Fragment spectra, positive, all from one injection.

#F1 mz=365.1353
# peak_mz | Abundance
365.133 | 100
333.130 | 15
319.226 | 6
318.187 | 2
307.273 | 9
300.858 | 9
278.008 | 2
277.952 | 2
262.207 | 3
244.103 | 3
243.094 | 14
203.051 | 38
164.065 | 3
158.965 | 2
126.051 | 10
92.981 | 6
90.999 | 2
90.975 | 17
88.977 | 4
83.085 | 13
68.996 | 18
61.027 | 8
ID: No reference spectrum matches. No formula scored well. Fragments with one fitting formula: 83.085 C6H11+, 61.027 C2H5O2+.

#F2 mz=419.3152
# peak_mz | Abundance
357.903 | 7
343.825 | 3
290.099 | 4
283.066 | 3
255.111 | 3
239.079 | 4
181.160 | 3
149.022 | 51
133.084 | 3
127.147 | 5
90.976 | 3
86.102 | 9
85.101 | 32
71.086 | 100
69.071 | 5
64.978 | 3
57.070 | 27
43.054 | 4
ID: Ion formula probably C26H43O4+. This spectrum alone may not be enough to confirm it.
Fragment ions: 85.101: C6H13+; 71.086: C5H11+; 57.070: C4H9+

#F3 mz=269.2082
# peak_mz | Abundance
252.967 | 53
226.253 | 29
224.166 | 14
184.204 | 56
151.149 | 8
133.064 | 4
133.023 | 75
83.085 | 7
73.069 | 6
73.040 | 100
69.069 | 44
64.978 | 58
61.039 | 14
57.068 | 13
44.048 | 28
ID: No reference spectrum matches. No formula scored well.

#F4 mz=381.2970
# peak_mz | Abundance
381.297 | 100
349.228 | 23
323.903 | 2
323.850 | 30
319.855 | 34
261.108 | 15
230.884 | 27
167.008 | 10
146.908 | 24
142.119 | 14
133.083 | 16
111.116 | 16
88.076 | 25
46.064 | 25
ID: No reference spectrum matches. No formula scored well. Fragments with one fitting formula: 111.116 C8H15+, 88.076 C4H10NO+, 46.064 C2H8N+.

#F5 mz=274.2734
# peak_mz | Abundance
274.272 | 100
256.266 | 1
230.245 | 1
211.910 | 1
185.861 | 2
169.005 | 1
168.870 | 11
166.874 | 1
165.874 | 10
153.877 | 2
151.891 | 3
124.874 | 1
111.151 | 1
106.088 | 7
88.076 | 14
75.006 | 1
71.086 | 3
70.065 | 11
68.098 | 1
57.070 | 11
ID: C16H36NO2+; most likely C16H35NO2 as [M+H]+. No structure assigned.

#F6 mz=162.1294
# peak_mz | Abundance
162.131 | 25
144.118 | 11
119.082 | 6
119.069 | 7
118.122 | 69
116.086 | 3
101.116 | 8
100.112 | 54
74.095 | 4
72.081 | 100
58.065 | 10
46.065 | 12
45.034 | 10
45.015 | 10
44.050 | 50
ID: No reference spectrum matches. No formula scored well. Precursor loses H2O to 144.118. Fragments with one fitting formula: 72.081 C4H10N+, 58.065 C3H8N+, 46.065 C2H8N+, 44.050 C2H6N+.

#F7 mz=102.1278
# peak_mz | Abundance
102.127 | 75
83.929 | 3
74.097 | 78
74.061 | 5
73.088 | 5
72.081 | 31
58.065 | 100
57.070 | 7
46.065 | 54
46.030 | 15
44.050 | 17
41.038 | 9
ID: [M+H]+ of C6H15N, probably Triethylamine, CCN(CC)CC. Likely class: Organonitrogen compounds.
Structure candidates for C6H15N [M+H]+, most likely first: Triethylamine, CCN(CC)CC: 0.80; something else: 0.20
Fragment ions: 102.127: precursor; 74.097: C4H12N+; 72.081: C4H10N+; 58.065: C3H8N+; 57.070: C4H9+; 46.065: C2H8N+; 44.050: C2H6N+; 41.038: C3H5+

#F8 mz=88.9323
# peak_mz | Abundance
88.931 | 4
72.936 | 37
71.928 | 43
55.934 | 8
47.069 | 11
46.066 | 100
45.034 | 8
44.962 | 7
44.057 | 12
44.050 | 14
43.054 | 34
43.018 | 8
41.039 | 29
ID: Reads as iron adduct ion (FeHO2+).

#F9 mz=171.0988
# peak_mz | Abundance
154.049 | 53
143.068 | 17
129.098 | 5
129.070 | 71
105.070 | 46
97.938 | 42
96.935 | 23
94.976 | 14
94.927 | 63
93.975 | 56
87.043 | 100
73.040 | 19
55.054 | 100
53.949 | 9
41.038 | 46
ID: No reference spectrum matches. No formula scored well. Precursor loses C2H4 to 143.068. Fragments with one fitting formula: 41.038 C3H5+.

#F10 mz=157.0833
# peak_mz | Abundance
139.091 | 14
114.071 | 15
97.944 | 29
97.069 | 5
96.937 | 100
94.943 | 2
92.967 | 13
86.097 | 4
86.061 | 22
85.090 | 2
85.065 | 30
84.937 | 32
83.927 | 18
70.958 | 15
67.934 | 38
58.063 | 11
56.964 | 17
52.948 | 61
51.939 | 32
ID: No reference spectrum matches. No formula scored well. Fragments with one fitting formula: 85.065 C5H9O+.

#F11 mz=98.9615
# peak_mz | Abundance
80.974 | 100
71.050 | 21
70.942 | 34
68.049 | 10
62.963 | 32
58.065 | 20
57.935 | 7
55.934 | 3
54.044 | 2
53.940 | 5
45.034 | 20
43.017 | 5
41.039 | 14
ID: Reads as inorganic or metal-containing ion.

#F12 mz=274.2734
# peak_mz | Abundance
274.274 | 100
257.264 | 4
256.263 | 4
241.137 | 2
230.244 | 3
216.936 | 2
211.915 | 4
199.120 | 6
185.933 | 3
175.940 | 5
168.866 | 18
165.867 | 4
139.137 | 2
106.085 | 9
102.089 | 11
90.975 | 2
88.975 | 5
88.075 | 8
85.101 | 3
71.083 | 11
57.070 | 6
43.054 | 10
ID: Ion formula C16H36NO2+; adduct and structure open.

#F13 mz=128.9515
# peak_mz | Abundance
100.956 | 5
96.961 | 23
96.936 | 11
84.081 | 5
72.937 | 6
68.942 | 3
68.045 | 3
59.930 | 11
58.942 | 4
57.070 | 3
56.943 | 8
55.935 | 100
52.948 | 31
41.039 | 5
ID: Reads as inorganic or metal-containing ion.

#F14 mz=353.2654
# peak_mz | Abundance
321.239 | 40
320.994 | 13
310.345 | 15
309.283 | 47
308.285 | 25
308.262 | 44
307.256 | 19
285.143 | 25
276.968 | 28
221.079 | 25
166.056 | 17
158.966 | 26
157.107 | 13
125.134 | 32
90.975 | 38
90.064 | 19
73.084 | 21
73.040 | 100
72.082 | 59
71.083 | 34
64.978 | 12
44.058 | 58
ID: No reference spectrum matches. No formula scored well. Precursor loses CH4O to 321.239. Fragments with one fitting formula: 73.040 C2H5N2O+, 72.082 C4H10N+.

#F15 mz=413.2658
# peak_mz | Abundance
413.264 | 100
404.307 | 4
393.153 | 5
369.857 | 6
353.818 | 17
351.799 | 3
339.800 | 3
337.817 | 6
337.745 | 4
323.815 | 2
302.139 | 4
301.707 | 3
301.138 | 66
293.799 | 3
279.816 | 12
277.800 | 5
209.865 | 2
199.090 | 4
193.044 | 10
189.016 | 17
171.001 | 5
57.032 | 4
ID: Ion formula C24H38NaO4+; adduct and structure open.

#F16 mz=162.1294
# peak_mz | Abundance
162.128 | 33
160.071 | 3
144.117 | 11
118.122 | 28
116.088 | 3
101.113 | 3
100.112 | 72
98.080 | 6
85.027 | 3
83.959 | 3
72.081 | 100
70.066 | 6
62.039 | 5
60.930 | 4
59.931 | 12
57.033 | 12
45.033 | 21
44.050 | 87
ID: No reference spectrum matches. No formula scored well. Fragments with one fitting formula: 100.112 C6H14N+, 44.050 C2H6N+.

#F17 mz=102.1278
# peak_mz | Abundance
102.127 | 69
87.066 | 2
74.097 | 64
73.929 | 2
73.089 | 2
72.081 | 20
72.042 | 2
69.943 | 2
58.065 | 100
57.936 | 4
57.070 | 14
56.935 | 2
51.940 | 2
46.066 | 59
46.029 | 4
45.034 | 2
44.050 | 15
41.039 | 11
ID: [M+H]+ of C6H15N, probably Triethylamine, CCN(CC)CC.
Structure candidates for C6H15N [M+H]+, most likely first: Triethylamine, CCN(CC)CC: 0.80; something else: 0.20
Fragment ions: 102.127: precursor; 74.097: C4H12N+; 72.081: C4H10N+; 58.065: C3H8N+; 57.070: C4H9+; 46.066: C2H8N+; 44.050: C2H6N+; 41.039: C3H5+

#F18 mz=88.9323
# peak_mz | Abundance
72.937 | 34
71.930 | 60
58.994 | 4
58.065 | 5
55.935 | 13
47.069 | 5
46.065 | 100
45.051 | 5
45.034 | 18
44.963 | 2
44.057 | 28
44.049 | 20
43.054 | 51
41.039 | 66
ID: Reads as iron adduct ion (FeHO2+).

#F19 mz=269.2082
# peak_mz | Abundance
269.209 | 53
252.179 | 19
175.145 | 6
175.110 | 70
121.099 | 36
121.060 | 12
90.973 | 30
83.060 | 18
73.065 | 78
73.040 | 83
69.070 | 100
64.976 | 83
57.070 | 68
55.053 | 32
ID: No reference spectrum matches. No formula scored well. Fragments with one fitting formula: 69.070 C5H9+, 57.070 C4H9+, 55.053 C4H7+.

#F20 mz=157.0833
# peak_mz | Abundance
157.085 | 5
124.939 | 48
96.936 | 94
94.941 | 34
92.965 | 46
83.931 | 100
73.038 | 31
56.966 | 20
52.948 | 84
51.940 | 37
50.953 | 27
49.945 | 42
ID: Reads as inorganic or metal-containing ion.

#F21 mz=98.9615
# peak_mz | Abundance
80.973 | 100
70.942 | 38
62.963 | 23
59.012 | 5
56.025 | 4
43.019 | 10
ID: Reads as inorganic or metal-containing ion.

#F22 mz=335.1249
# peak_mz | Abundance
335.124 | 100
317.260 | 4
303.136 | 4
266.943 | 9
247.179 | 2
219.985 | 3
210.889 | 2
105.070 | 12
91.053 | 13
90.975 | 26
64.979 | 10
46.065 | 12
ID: Ion formula probably C19H20NaO4+.

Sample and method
Sample origin: Homo sapiens
Mass spectrometer: 6545 Q-TOF LC/MS
Data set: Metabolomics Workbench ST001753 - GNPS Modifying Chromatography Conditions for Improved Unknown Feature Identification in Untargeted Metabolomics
Keywords: GNPS
